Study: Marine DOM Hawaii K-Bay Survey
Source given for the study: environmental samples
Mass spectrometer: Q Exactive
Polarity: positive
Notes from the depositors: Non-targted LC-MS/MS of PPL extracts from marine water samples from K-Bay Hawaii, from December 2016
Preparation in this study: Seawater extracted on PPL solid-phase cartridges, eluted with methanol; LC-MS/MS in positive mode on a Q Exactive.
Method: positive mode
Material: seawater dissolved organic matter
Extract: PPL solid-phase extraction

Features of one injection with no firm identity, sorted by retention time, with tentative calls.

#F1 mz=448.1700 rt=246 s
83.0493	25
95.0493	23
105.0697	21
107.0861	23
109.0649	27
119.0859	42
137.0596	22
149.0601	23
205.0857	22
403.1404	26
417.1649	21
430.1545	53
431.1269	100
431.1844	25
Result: Low-mass fragments fit 119.0859 C9H11+, 107.0861 C8H11+, 105.0697 C8H9+.

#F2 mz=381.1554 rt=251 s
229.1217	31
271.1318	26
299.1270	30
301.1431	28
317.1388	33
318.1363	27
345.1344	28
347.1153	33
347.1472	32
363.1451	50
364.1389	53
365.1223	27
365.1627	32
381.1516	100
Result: Best ion formula, uncertain: C19H25O8+. Estimated probability 0.66.
Peaks: 229.1217 C15H17O2+; 271.1318 C17H19O3+; 299.1270 C18H19O4+ (CH6O4 lost); 301.1431 C18H21O4+ (CH4O4 lost); 317.1388 C18H21O5+ (CH2O2 + H2O lost); 345.1344 C19H21O6+ (2 H2O lost); 363.1451 C19H23O7+ (H2O lost); 365.1223 C18H21O8+ (CH4 lost); 381.1516 C19H25O8+ (precursor)

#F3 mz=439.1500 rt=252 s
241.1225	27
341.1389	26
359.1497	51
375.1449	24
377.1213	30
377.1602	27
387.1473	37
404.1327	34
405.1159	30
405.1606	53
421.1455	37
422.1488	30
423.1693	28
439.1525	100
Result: Unknown.

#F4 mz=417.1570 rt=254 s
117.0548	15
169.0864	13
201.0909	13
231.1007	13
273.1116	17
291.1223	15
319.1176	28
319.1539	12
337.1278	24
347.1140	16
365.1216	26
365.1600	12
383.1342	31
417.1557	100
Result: Low-mass fragments fit 117.0548 C5H9O3+.

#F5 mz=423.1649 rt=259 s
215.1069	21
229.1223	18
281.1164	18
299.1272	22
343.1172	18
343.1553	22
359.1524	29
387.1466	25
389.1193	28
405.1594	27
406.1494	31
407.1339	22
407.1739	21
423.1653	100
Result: The ion is C21H27O9+. Estimated probability 0.90.
Peaks: 215.1069 C14H15O2+; 229.1223 C15H17O2+; 281.1164 C18H17O3+; 299.1272 C18H19O4+; 343.1172 C19H19O6+ (C2H8O3 lost); 343.1553 C20H23O5+ (CH4O4 lost); 387.1466 C21H23O7+ (2 H2O lost); 407.1339 C20H23O9+ (CH4 lost); 423.1653 C21H27O9+ (precursor)

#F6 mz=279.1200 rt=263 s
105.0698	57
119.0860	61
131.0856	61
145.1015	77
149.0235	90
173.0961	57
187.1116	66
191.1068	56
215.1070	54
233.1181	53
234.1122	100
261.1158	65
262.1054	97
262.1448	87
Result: Low-mass fragments fit 119.0860 C9H11+, 105.0698 C8H9+.

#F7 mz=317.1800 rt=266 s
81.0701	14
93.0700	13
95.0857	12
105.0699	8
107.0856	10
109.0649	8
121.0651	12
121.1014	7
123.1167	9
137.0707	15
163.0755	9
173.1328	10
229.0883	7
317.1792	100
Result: Low-mass fragments fit 173.1328 C13H17+, 123.1167 C9H15+, 121.1014 C9H13+, 107.0856 C8H11+, 105.0699 C8H9+, 95.0857 C7H11+, 93.0700 C7H9+, 81.0701 C6H9+.

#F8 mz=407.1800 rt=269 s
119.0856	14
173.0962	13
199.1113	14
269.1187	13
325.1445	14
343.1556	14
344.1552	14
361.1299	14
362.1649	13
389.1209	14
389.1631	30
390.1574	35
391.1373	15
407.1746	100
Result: Low-mass fragments fit 119.0856 C9H11+.

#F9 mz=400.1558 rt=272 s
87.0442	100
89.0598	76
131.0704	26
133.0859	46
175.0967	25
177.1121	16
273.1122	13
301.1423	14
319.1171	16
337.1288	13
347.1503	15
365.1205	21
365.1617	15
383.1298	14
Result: Likely metal adduct ion. Estimated probability 0.53.

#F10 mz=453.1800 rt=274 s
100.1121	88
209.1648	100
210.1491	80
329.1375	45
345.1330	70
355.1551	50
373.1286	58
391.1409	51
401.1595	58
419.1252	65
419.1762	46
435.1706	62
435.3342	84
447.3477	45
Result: Neutral losses: H2O to 435.1706. Low-mass fragments fit 100.1121 C6H14N+.

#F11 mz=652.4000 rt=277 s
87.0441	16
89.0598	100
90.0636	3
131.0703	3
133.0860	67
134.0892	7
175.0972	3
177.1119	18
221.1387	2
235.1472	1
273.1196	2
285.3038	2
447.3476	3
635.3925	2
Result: Low-mass fragments fit 89.0598 C4H9O2+, 87.0441 C4H7O2+.

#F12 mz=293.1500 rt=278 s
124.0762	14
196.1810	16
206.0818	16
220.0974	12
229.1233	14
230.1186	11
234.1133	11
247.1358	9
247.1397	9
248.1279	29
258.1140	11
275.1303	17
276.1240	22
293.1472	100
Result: Neutral losses: NH3 to 276.1240, H2O + NH3 to 258.1140, CH3NO to 248.1279. Low-mass fragments fit 124.0762 C7H10NO+.

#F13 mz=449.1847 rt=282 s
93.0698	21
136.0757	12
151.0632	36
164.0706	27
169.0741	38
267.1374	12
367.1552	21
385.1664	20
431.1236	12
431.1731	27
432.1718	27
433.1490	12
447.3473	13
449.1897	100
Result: Neutral losses: H2O to 431.1731. Low-mass fragments fit 93.0698 C7H9+.

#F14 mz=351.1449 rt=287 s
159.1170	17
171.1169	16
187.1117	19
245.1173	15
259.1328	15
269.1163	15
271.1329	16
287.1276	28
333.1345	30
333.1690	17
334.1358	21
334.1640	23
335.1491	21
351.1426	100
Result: C18H23O7+; most likely C18H22O7 as [M+H]+. No structure assigned. Estimated probability 0.80.
Peaks: 159.1170 C12H15+; 171.1169 C13H15+; 187.1117 C13H15O+; 245.1173 C15H17O3+; 259.1328 C16H19O3+ (C2H4O4 lost); 269.1163 C17H17O3+ (CH6O4 lost); 271.1329 C17H19O3+ (CH4O4 lost); 287.1276 C17H19O4+ (CH2O2 + H2O lost); 333.1345 C18H21O6+ (H2O lost); 351.1426 C18H23O7+ (precursor)
Candidates for C18H22O7 [M+H]+, with the chance of each: CCc1oc(=O)cc2c1CC1OC(=O)C3(C)C(O)C(O)C(O)C2(C)C13, p=0.10; not listed, p=0.90

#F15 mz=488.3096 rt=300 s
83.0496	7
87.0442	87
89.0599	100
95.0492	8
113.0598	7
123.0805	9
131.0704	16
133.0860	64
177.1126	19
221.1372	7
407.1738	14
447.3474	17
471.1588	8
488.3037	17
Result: C21H46NO11+; most likely C21H42O11 as [M+NH4]+. No structure assigned. Estimated probability 0.90.
Peaks: 83.0496 C5H7O+; 87.0442 C4H7O2+; 89.0599 C4H9O2+; 95.0492 C6H7O+; 113.0598 C6H9O2+; 123.0805 C8H11O+; 131.0704 C6H11O3+; 133.0860 C6H13O3+; 177.1126 C8H17O4+; 221.1372 C10H21O5+; 488.3037 C21H46NO11+ (precursor)
Candidates, with the chance of each: OCCOCCOCCOCCOCCOCCOCCOCCOCCOCC1CO1 as [M+NH4]+, p=0.11; COCCOCCOCCOCCOCCOCCOCCOCCOCCC(=O)OC as [M+NH4]+, p=0.09; NCOCCOCCOCCOCCOCCOCCOCCOCCOCCOCCO as [M+H]+, p=0.05; not listed, p=0.75

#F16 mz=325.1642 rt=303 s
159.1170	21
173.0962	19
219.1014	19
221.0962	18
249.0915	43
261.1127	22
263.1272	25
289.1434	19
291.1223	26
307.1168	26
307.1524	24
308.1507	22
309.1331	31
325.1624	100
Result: Best ion formula, uncertain: C17H25O6+. Estimated probability 0.79.
Peaks: 159.1170 C12H15+; 173.0962 C12H13O+; 219.1014 C13H15O3+; 221.0962 C16H13O+; 261.1127 C15H17O4+ (C2H8O2 lost); 263.1272 C15H19O4+ (C2H6O2 lost); 289.1434 C17H21O4+ (2 H2O lost); 291.1223 C16H19O5+ (CH6O lost); 307.1524 C17H23O5+ (H2O lost); 309.1331 C16H21O6+ (CH4 lost); 325.1624 C17H25O6+ (precursor)

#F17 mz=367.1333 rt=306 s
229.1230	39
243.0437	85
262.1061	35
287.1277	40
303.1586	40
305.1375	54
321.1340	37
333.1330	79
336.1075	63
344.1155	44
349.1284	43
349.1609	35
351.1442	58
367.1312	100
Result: Likely metal adduct ion. Estimated probability 0.51.

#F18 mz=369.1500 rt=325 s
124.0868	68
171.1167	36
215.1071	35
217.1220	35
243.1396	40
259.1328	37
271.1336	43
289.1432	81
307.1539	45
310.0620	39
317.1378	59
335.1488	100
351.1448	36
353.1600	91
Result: Low-mass fragments fit 171.1167 C13H15+.

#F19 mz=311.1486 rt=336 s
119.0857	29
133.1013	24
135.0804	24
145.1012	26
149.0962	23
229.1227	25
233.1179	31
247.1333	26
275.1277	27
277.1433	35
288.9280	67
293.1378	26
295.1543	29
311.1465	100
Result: Neutral losses: H2O to 293.1378, 2 H2O to 275.1277, CH2O2 + H2O to 247.1333, C6H10O5 to 149.0962. Low-mass fragments fit 145.1012 C11H13+, 133.1013 C10H13+, 119.0857 C9H11+.

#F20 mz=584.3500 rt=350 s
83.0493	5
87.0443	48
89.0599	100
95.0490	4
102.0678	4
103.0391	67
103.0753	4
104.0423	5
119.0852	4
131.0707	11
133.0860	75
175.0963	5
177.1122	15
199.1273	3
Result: Low-mass fragments fit 131.0707 C6H11O3+, 103.0391 C4H7O3+, 89.0599 C4H9O2+, 87.0443 C4H7O2+.

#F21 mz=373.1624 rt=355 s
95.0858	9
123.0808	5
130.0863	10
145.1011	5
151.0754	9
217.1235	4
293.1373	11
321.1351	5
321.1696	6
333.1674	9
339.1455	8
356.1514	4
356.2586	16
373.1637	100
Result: Best ion formula, uncertain: C19H26NaO6+. Estimated probability 0.58.
Peaks: 95.0858 C7H11+; 123.0808 C8H11O+; 145.1011 C11H13+; 151.0754 C9H11O2+; 217.1235 C14H17O2+; 321.1351 C17H21O6+ (C2H5Na lost); 373.1637 C19H26NaO6+ (precursor)

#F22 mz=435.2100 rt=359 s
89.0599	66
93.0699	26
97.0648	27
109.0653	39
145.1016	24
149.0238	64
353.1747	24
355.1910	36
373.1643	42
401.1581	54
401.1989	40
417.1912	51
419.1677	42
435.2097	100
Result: Low-mass fragments fit 145.1016 C11H13+, 109.0653 C7H9O+, 93.0699 C7H9+, 89.0599 C4H9O2+.

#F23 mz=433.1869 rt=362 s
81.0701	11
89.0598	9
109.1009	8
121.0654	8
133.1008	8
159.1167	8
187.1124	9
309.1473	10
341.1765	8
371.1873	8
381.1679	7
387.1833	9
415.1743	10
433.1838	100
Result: Best ion formula, uncertain: C23H29O8+. Estimated probability 0.63.
Peaks: 81.0701 C6H9+; 89.0598 C4H9O2+; 109.1009 C8H13+; 121.0654 C8H9O+; 133.1008 C10H13+; 159.1167 C12H15+; 187.1124 C13H15O+; 309.1473 C20H21O3+; 341.1765 C21H25O4+ (C2H4O4 lost); 371.1873 C22H27O5+ (CH2O3 lost); 415.1743 C23H27O7+ (H2O lost); 433.1838 C23H29O8+ (precursor)

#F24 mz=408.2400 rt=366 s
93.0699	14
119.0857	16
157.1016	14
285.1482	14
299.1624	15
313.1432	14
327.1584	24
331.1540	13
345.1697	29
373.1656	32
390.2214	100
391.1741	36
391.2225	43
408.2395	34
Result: Low-mass fragments fit 157.1016 C12H13+, 119.0857 C9H11+, 93.0699 C7H9+.

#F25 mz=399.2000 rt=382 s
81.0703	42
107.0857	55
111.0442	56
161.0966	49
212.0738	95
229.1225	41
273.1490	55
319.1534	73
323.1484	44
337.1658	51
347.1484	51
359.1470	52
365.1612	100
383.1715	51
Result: Low-mass fragments fit 107.0857 C8H11+, 81.0703 C6H9+.

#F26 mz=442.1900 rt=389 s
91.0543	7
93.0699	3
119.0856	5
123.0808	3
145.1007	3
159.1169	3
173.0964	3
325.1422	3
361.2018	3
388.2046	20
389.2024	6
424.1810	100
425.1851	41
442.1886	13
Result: Neutral losses: H2O to 424.1810. Low-mass fragments fit 119.0856 C9H11+, 91.0543 C7H7+.

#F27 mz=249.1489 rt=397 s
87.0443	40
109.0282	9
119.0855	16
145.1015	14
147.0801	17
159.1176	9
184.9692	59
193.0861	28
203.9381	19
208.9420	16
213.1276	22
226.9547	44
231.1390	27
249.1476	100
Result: C15H21O3+; most likely C15H20O3 as [M+H]+. No structure assigned. Estimated probability 0.95.
Peaks: 87.0443 C4H7O2+; 109.0282 C6H5O2+; 119.0855 C9H11+; 145.1015 C11H13+; 147.0801 C10H11O+; 159.1176 C12H15+ (C3H6O3 lost); 193.0861 C11H13O3+ (C4H8 lost); 213.1276 C15H17O+ (2 H2O lost); 231.1390 C15H19O2+ (H2O lost); 249.1476 C15H21O3+ (precursor)

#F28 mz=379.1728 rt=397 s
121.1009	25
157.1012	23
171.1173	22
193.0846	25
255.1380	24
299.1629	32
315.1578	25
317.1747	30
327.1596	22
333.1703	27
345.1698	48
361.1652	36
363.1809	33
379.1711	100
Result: Probably not a sample metabolite as such: calcium adduct ion, CaC15H33NO5S+. Estimated probability 0.52.

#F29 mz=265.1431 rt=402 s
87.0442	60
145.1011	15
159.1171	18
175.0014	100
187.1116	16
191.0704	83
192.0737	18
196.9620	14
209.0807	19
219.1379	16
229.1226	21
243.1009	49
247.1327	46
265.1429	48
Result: C15H21O4+; most likely C15H20O4 as [M+H]+. No structure assigned. Estimated probability 0.88.
Peaks: 87.0442 C4H7O2+; 145.1011 C11H13+; 159.1171 C12H15+; 187.1116 C13H15O+ (C2H6O3 lost); 191.0704 C11H11O3+ (C4H10O lost); 209.0807 C11H13O4+ (C4H8 lost); 219.1379 C14H19O2+ (CH2O2 lost); 229.1226 C15H17O2+ (2 H2O lost); 247.1327 C15H19O3+ (H2O lost); 265.1429 C15H21O4+ (precursor)
